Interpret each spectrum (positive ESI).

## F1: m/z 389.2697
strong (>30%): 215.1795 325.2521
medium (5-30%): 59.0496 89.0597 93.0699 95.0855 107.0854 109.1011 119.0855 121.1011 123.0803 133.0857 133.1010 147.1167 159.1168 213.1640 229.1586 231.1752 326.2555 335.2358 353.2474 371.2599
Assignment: [M+H]+ of C24H36O4; a weak lead is 3,12-Diketocholanic acid, CC(CCC(=O)O)C1CCC2C3CCC4CC(=O)CCC4(C)C3CC(=O)C12C or something close to it. Confidence 0.51. Retention 3.8 min.
Candidates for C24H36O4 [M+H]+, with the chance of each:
- 3,12-Diketocholanic acid, CC(CCC(=O)O)C1CCC2C3CCC4CC(=O)CCC4(C)C3CC(=O)C12C, p=40%
- 7,12-Dioxo-5beta-cholan-24-oic acid, CC(CCC(=O)O)C1CCC2C3C(=O)CC4CCCCC4(C)C3CC(=O)C12C, p=4%
- other, p=56%
Assigned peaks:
- 353.2474 C24H33O2+
- 335.2358 C24H31O+
- 325.2521 C23H33O+
- 231.1752 C16H23O+
- 229.1586 C16H21O+
- 215.1795 C16H23+
- 213.1640 C16H21+
- 159.1168 C12H15+
- 147.1167 C11H15+
- 133.1010 C10H13+
- 123.0803 C8H11O+
- 121.1011 C9H13+
- 119.0855 C9H11+
- 109.1011 C8H13+
- 107.0854 C8H11+
- 95.0855 C7H11+
- 93.0699 C7H9+
- 59.0496 C3H7O+

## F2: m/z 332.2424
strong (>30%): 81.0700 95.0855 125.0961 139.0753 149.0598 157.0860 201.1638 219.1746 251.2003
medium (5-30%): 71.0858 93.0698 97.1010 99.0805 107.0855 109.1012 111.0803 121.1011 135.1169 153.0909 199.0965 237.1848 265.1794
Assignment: [M+NH4]+ of C17H30O5; a weak lead is 6-oxoheptadecanedioic acid, O=C(O)CCCCCCCCCCC(=O)CCCCC(=O)O or something close to it. Confidence 0.66. Retention 3.8 min.
Assigned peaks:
- 265.1794 C16H25O3+
- 251.2003 C16H27O2+
- 237.1848 C15H25O2+
- 219.1746 C15H23O+
- 201.1638 C15H21+
- 157.0860 C8H13O3+
- 153.0909 C9H13O2+
- 149.0598 C9H9O2+
- 139.0753 C8H11O2+
- 135.1169 C10H15+
- 125.0961 C8H13O+
- 121.1011 C9H13+
- 111.0803 C7H11O+
- 109.1012 C8H13+
- 107.0855 C8H11+
- 99.0805 C6H11O+
- 97.1010 C7H13+
- 95.0855 C7H11+
- 93.0698 C7H9+
- 81.0700 C6H9+
- 71.0858 C5H11+

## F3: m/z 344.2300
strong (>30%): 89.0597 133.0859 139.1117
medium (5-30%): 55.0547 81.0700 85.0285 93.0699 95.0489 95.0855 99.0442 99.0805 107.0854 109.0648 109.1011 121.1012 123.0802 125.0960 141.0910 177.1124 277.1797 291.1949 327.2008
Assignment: By mass alone: 141.0910 C8H13O2+, 139.1117 C9H15O+, 133.0859 C6H13O3+, 125.0960 C8H13O+, 121.1012 C9H13+, 109.1011 C8H13+, 109.0648 C7H9O+, 107.0854 C8H11+, 99.0805 C6H11O+, 99.0442 C5H7O2+, 95.0855 C7H11+, 93.0699 C7H9+, 89.0597 C4H9O2+, 85.0285 C4H5O2+, 81.0700 C6H9+, 55.0547 C4H7+. Commonly read as 133.0859 (polyethylene glycol unit), 89.0597 (polyethylene glycol unit), though other structures fit. Retention 3.8 min.

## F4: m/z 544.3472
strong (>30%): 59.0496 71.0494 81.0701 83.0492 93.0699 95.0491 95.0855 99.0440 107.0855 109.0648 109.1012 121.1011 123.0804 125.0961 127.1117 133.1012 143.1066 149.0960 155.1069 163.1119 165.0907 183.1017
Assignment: C28H50NO9+; most likely C28H46O9 as [M+NH4]+. No structure assigned. Confidence 0.81. Retention 3.8 min.
Assigned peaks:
- 183.1017 C10H15O3+
- 165.0907 C10H13O2+
- 163.1119 C11H15O+
- 155.1069 C9H15O2+
- 149.0960 C10H13O+
- 143.1066 C8H15O2+
- 133.1012 C10H13+
- 127.1117 C8H15O+
- 125.0961 C8H13O+
- 123.0804 C8H11O+
- 121.1011 C9H13+
- 109.1012 C8H13+
- 109.0648 C7H9O+
- 107.0855 C8H11+
- 99.0440 C5H7O2+
- 95.0855 C7H11+
- 95.0491 C6H7O+
- 93.0699 C7H9+
- 83.0492 C5H7O+
- 81.0701 C6H9+
- 71.0494 C4H7O+
- 59.0496 C3H7O+

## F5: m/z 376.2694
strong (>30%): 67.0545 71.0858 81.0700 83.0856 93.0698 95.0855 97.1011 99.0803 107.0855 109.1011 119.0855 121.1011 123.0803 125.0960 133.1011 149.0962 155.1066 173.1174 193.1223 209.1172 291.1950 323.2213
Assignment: C19H38NO6+; most likely C19H34O6 as [M+NH4]+. No structure assigned. A better scan would help confirm this. Confidence 0.89. Retention 3.8 min.
Assigned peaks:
- 323.2213 C19H31O4+
- 291.1950 C18H27O3+
- 193.1223 C12H17O2+
- 173.1174 C9H17O3+
- 155.1066 C9H15O2+
- 149.0962 C10H13O+
- 133.1011 C10H13+
- 125.0960 C8H13O+
- 123.0803 C8H11O+
- 121.1011 C9H13+
- 119.0855 C9H11+
- 109.1011 C8H13+
- 107.0855 C8H11+
- 99.0803 C6H11O+
- 97.1011 C7H13+
- 95.0855 C7H11+
- 93.0698 C7H9+
- 83.0856 C6H11+
- 81.0700 C6H9+
- 71.0858 C5H11+
- 67.0545 C5H7+

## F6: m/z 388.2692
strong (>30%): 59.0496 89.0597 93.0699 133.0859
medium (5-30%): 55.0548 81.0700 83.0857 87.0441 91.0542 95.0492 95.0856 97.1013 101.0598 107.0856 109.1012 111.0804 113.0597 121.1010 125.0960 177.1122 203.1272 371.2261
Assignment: C20H38NO6+; most likely C20H34O6 as [M+NH4]+. No structure assigned. A better scan would help confirm this. Confidence 0.78. Retention 3.8 min.
Assigned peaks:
- 203.1272 C10H19O4+
- 177.1122 C8H17O4+
- 133.0859 C6H13O3+
- 125.0960 C8H13O+
- 121.1010 C9H13+
- 113.0597 C6H9O2+
- 111.0804 C7H11O+
- 109.1012 C8H13+
- 107.0856 C8H11+
- 101.0598 C5H9O2+
- 97.1013 C7H13+
- 95.0856 C7H11+
- 95.0492 C6H7O+
- 93.0699 C7H9+
- 91.0542 C7H7+
- 89.0597 C4H9O2+
- 87.0441 C4H7O2+
- 83.0857 C6H11+
- 81.0700 C6H9+
- 59.0496 C3H7O+
- 55.0548 C4H7+

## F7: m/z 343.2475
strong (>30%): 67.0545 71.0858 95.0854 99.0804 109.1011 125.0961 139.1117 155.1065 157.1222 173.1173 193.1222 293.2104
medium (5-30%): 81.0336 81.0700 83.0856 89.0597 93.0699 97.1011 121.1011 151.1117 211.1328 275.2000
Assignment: Tentatively the lipid FA 18:2;O3 methyl ester (C19H34O5, [M+H]+). Confidence 0.51. Retention 3.8 min.
Assigned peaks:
- 293.2104 C18H29O3+
- 275.2000 C18H27O2+
- 211.1328 C12H19O3+
- 173.1173 C9H17O3+
- 157.1222 C9H17O2+
- 155.1065 C9H15O2+
- 151.1117 C10H15O+
- 139.1117 C9H15O+
- 125.0961 C8H13O+
- 121.1011 C9H13+
- 109.1011 C8H13+
- 99.0804 C6H11O+
- 97.1011 C7H13+
- 95.0854 C7H11+
- 93.0699 C7H9+
- 83.0856 C6H11+
- 81.0700 C6H9+
- 81.0336 C5H5O+
- 71.0858 C5H11+
- 67.0545 C5H7+

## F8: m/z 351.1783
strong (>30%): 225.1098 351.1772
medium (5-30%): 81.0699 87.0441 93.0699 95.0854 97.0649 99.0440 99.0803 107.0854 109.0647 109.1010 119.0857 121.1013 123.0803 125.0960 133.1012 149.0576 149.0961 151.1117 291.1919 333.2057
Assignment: Best ion formula, uncertain: C19H27O6+. A better scan would help confirm this. Retention 3.8 min.

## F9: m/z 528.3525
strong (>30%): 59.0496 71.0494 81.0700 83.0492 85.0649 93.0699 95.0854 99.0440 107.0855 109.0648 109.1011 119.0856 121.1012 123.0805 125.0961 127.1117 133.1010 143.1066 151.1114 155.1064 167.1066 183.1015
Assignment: C28H50NO8+; most likely C28H46O8 as [M+NH4]+. No structure assigned. Confidence 0.80. Retention 3.8 min.
Assigned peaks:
- 183.1015 C10H15O3+
- 167.1066 C10H15O2+
- 155.1064 C9H15O2+
- 151.1114 C10H15O+
- 143.1066 C8H15O2+
- 133.1010 C10H13+
- 127.1117 C8H15O+
- 125.0961 C8H13O+
- 123.0805 C8H11O+
- 121.1012 C9H13+
- 119.0856 C9H11+
- 109.1011 C8H13+
- 109.0648 C7H9O+
- 107.0855 C8H11+
- 99.0440 C5H7O2+
- 95.0854 C7H11+
- 93.0699 C7H9+
- 85.0649 C5H9O+
- 83.0492 C5H7O+
- 81.0700 C6H9+
- 71.0494 C4H7O+
- 59.0496 C3H7O+

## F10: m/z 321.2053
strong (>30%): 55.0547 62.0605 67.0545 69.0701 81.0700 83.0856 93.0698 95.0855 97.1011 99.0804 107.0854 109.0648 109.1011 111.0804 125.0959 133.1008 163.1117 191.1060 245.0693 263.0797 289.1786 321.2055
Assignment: C19H29O4+; most likely C19H28O4 as [M+H]+. No structure assigned. A better scan would help confirm this. Confidence 0.76. Retention 3.8 min.
Assigned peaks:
- 321.2055 C19H29O4+ precursor
- 289.1786 C18H25O3+
- 191.1060 C12H15O2+
- 163.1117 C11H15O+
- 133.1008 C10H13+
- 125.0959 C8H13O+
- 111.0804 C7H11O+
- 109.1011 C8H13+
- 109.0648 C7H9O+
- 107.0854 C8H11+
- 99.0804 C6H11O+
- 97.1011 C7H13+
- 95.0855 C7H11+
- 93.0698 C7H9+
- 83.0856 C6H11+
- 81.0700 C6H9+
- 69.0701 C5H9+
- 67.0545 C5H7+
- 55.0547 C4H7+

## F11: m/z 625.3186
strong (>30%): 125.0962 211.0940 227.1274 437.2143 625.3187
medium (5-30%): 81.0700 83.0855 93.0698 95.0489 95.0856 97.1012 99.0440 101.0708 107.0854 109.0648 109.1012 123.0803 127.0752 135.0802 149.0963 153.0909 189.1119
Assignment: Best ion formula, uncertain: C30H50NaO12+. Retention 3.8 min.
Assigned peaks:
- 625.3187 C30H50NaO12+ precursor
- 437.2143 C21H34NaO8+
- 227.1274 C12H19O4+
- 211.0940 C9H16NaO4+
- 189.1119 C9H17O4+
- 153.0909 C9H13O2+
- 149.0963 C10H13O+
- 135.0802 C9H11O+
- 127.0752 C7H11O2+
- 125.0962 C8H13O+
- 123.0803 C8H11O+
- 109.1012 C8H13+
- 109.0648 C7H9O+
- 107.0854 C8H11+
- 99.0440 C5H7O2+
- 97.1012 C7H13+
- 95.0856 C7H11+
- 95.0489 C6H7O+
- 93.0698 C7H9+
- 83.0855 C6H11+
- 81.0700 C6H9+

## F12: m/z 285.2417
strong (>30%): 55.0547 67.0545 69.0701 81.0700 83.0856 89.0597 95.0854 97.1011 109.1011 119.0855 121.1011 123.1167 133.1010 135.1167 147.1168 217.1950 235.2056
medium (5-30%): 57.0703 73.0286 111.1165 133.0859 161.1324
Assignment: Composition C17H33O3+; not identified further. Likely class: Fatty Acyls. Confidence 1.00. Retention 3.8 min.
Assigned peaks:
- 235.2056 C16H27O+
- 217.1950 C16H25+
- 147.1168 C11H15+
- 135.1167 C10H15+
- 133.1010 C10H13+
- 123.1167 C9H15+
- 121.1011 C9H13+
- 119.0855 C9H11+
- 111.1165 C8H15+
- 109.1011 C8H13+
- 97.1011 C7H13+
- 95.0854 C7H11+
- 83.0856 C6H11+
- 81.0700 C6H9+
- 73.0286 C3H5O2+
- 69.0701 C5H9+
- 67.0545 C5H7+
- 57.0703 C4H9+
- 55.0547 C4H7+

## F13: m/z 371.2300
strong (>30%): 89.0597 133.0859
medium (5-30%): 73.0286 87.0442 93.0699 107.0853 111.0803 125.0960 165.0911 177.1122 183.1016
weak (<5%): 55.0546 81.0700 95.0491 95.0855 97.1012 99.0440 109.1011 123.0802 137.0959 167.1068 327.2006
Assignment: By mass alone: 133.0859 C6H13O3+, 125.0960 C8H13O+, 107.0853 C8H11+, 93.0699 C7H9+, 89.0597 C4H9O2+, 87.0442 C4H7O2+, 73.0286 C3H5O2+. Commonly read as 133.0859 (polyethylene glycol unit), 89.0597 (polyethylene glycol unit), though other structures fit. Retention 3.9 min.

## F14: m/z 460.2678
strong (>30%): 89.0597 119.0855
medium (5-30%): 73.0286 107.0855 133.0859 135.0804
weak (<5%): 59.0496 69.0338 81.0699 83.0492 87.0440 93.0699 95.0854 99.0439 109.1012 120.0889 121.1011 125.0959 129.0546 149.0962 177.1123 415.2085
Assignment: By mass alone: 135.0804 C9H11O+, 133.0859 C6H13O3+, 119.0855 C9H11+, 107.0855 C8H11+, 89.0597 C4H9O2+, 73.0286 C3H5O2+. Commonly read as 133.0859 (polyethylene glycol unit), 89.0597 (polyethylene glycol unit), though other structures fit. Formula candidates: C26H38NO6+ 0.46. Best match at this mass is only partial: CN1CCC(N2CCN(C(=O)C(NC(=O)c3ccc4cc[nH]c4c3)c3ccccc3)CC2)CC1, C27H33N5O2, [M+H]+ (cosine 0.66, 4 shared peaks). Retention 3.9 min.

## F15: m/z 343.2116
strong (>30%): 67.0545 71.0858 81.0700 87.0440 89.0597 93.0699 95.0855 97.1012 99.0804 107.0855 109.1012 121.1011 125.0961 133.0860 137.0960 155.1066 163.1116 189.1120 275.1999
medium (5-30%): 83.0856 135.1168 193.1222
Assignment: C18H31O6+; most likely C18H30O6 as [M+H]+. No structure assigned. Confidence 0.77. Retention 3.9 min.
Assigned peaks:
- 193.1222 C12H17O2+
- 189.1120 C9H17O4+
- 163.1116 C11H15O+
- 155.1066 C9H15O2+
- 137.0960 C9H13O+
- 135.1168 C10H15+
- 133.0860 C6H13O3+
- 125.0961 C8H13O+
- 121.1011 C9H13+
- 109.1012 C8H13+
- 107.0855 C8H11+
- 99.0804 C6H11O+
- 97.1012 C7H13+
- 95.0855 C7H11+
- 93.0699 C7H9+
- 89.0597 C4H9O2+
- 87.0440 C4H7O2+
- 83.0856 C6H11+
- 81.0700 C6H9+
- 71.0858 C5H11+
- 67.0545 C5H7+

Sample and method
Source given for the study: environmental samples
MS platform: Q Exactive
Preparation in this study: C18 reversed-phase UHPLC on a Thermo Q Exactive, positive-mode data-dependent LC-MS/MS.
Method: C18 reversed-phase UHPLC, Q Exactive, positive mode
Title: EMP 500 Metabolomics
Accession: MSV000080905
